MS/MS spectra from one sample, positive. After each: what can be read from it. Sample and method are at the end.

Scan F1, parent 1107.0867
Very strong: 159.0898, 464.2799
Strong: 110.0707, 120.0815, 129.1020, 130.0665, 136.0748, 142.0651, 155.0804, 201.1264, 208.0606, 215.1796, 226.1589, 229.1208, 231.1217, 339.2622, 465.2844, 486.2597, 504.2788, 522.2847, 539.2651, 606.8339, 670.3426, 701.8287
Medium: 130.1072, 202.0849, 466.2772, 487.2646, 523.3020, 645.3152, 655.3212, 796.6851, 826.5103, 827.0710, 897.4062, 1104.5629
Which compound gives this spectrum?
Low-mass fragments fit 142.0651 C10H8N+, 110.0707 C5H8N3+. Formula: undetermined. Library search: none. It comes off at 396 s.

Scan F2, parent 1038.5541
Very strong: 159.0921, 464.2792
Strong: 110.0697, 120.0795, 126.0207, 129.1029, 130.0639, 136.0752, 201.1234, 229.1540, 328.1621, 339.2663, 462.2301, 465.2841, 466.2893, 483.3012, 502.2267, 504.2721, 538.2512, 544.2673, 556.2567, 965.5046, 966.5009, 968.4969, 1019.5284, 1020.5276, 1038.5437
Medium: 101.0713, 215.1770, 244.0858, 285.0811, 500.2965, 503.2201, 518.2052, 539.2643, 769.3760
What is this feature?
Low-mass fragments fit 101.0713 C4H9N2O+. Formula: undetermined. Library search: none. It comes off at 402 s.

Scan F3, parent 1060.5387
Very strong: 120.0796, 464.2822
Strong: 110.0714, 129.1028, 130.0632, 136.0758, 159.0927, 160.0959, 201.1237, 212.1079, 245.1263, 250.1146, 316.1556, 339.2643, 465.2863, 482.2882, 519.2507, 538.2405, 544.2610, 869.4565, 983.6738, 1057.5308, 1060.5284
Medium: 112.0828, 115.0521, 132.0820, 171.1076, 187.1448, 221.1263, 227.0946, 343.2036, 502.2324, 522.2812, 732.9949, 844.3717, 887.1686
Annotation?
Low-mass fragments fit 136.0758 C8H10NO+. Formula: undetermined. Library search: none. It comes off at 402 s.

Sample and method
Sample origin: Mus musculus
Acquired on: maXis
Preparation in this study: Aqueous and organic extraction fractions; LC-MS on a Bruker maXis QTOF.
This injection: extract: aqueous
Project: Mouse dataset
Keywords: Mouse
Accession: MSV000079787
